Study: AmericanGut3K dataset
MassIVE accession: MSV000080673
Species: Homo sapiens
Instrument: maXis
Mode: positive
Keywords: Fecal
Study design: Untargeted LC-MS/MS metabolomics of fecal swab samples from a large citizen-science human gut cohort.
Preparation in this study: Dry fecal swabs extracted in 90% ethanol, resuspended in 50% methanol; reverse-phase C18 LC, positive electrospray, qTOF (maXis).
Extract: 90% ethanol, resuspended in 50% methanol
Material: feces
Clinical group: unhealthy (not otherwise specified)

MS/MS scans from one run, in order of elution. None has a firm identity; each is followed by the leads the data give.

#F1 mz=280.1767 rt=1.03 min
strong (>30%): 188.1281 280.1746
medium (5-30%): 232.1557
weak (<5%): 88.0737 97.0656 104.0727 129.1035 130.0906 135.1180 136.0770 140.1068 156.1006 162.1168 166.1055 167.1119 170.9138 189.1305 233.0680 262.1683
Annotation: Ranked ion formulas (unconfirmed): C12H26NO6+, score 0.10.

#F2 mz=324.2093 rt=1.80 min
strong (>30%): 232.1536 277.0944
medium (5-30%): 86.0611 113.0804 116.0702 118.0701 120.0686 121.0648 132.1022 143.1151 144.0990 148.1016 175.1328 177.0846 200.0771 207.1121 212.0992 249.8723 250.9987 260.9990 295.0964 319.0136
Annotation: Low-mass fragments fit 121.0648 C8H9O+, 116.0702 C5H10NO2+.

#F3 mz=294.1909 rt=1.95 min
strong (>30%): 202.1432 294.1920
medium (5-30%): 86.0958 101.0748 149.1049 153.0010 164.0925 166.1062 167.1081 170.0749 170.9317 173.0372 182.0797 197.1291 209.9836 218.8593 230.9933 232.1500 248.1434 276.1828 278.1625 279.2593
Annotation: Ranked ion formulas (unconfirmed): C13H28NO6+, score 0.65. If right, neutral C13H27NO6, [M+H]+. Assuming C13H28NO6+: main product ions: 202.1432 C10H20NO3+, 166.1062 C6H16NO4+, 164.0925 C6H14NO4+, 86.0958 C5H12N+.

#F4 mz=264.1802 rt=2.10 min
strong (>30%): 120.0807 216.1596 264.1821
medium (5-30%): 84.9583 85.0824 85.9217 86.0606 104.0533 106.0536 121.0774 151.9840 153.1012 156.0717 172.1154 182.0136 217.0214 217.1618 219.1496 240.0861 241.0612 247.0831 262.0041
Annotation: Low-mass fragments fit 86.0606 C4H8NO+.

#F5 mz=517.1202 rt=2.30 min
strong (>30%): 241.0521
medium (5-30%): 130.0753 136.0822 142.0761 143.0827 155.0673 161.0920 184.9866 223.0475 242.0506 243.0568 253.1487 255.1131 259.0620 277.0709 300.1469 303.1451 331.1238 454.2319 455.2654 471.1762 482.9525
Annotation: Unassigned.

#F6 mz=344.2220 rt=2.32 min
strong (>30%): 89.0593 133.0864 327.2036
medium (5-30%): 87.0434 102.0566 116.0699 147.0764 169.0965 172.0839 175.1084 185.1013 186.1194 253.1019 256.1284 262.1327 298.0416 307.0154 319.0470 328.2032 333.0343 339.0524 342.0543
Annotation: Ion formula probably C21H30NO3+. Much of the strong signal is not assigned to this ion.

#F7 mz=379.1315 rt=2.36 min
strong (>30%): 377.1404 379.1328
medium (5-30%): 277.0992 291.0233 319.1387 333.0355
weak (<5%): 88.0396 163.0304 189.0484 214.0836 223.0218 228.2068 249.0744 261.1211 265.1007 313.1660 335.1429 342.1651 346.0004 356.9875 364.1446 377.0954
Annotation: Low-mass fragments fit 88.0396 C3H6NO2+.

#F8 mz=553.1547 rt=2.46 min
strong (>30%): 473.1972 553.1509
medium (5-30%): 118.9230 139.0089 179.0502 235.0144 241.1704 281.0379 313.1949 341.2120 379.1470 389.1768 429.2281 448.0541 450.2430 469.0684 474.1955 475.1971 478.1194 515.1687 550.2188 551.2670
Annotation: Precursor loses C2H5NO2 to 478.1194, SO3 to 473.1972.
